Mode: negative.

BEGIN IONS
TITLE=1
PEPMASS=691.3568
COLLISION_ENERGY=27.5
629.319 2
445.208 2
253.093 8 C9H17O8-
235.082 3
227.129 15 C12H19O4-
210.122 7
209.118 100 C12H17O3-
201.113 23 C10H17O4-
165.129 2
163.113 3
101.025 2
89.025 2
83.050 4 C5H7O-
71.014 3
61.988 7
59.014 4
END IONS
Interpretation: Tentative composition C33H55O15-.

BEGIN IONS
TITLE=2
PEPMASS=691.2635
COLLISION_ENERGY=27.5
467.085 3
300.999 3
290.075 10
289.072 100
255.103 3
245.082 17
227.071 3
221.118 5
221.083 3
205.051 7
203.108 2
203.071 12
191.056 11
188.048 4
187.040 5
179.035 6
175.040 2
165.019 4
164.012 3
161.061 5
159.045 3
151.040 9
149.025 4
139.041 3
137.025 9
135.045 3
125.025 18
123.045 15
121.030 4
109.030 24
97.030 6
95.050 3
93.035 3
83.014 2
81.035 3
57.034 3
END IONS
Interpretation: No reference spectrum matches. Candidate ion formulas, none certain: C31H47O15S-, score 0.29. Small ions: 125.025 C6H5O3-, 123.045 C7H7O2-, 109.030 C6H5O2-, 97.030 C5H5O2-.

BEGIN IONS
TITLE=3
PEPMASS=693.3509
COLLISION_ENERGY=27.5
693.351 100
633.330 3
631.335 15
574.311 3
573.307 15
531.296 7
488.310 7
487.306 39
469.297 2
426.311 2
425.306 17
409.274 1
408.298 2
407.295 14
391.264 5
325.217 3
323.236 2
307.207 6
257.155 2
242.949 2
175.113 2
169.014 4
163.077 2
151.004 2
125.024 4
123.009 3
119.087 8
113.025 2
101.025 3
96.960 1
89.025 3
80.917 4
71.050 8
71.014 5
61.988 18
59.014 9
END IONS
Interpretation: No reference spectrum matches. Candidate ion formulas, none certain: C35H54N2O10P-, score 0.21. Small ions: 125.024 C6H5O3-, 119.087 C9H11-, 101.025 C4H5O3-, 89.025 C3H5O3-, 71.050 C4H7O-, 71.014 C3H3O2-, 59.014 C2H3O2-.

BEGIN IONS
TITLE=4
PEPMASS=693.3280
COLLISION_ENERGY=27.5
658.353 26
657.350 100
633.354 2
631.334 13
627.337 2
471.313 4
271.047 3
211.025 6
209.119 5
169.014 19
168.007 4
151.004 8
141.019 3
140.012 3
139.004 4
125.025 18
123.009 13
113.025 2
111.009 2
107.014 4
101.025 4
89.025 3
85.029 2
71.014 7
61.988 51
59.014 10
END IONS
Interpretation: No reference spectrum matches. No confident formula. Small ions: 125.025 C6H5O3-, 71.014 C3H3O2-, 59.014 C2H3O2-.

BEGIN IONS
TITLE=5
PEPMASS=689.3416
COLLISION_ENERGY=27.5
689.340 85 precursor
671.327 9 C33H51O14-
653.315 5
627.301 4
461.202 7 C21H33O11-
285.040 4
253.093 8 C9H17O8-
243.124 9 C12H19O5-
235.082 3
227.129 17 C12H19O4-
225.113 50 C12H17O4-
210.122 7
209.119 100 C12H17O3-
207.103 31 C12H15O3-
201.113 10 C10H17O4-
199.134 14 C11H19O3-
199.099 4 C10H15O4-
181.124 15 C11H17O2-
171.103 16 C9H15O3-
165.129 3
163.113 14 C11H15O-
135.082 3
125.097 7 C8H13O-
125.025 4
113.024 5 C5H5O3-
109.066 7 C7H9O-
101.025 9 C4H5O3-
99.009 12 C4H3O3-
97.030 4 C5H5O2-
89.025 7 C3H5O3-
87.009 3
85.030 4 C4H5O2-
83.050 9 C5H7O-
71.014 15 C3H3O2-
61.988 69
59.014 16 C2H3O2-
END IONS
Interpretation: Tentative composition C33H53O15-.

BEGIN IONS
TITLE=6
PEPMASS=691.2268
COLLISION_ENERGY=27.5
332.070 4
331.067 44 C13H15O10-
272.049 6
271.046 100 C11H11O8-
212.028 3
211.025 52 C9H7O6-
169.014 26 C7H5O5-
168.007 12 C7H4O5-•
140.012 2
125.025 18 C6H5O3-
107.014 2
59.014 3
END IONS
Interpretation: Tentative composition C33H39O16-.

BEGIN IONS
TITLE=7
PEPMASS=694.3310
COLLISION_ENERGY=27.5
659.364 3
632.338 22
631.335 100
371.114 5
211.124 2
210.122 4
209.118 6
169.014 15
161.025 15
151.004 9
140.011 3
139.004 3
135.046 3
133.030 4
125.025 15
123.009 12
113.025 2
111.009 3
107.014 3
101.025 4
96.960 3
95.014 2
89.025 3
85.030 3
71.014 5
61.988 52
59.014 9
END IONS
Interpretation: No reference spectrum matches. No confident formula. Small ions: 125.025 C6H5O3-, 71.014 C3H3O2-, 59.014 C2H3O2-.

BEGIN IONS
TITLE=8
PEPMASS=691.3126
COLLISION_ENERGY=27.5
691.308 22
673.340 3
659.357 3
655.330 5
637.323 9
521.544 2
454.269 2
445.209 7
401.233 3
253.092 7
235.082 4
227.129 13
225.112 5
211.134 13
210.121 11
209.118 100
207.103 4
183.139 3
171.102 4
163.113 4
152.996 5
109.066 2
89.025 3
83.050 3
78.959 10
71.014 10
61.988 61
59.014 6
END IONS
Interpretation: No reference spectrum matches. No confident formula. Small ions: 71.014 C3H3O2-, 59.014 C2H3O2-.

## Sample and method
Species named by the depositors: Quercus aliena var. acutiserrata
Mass spectrometer: Q Exactive
Study: Reference metabolome of Quercus aliena var. acutiserrata, several tissues, redundant spectra removed
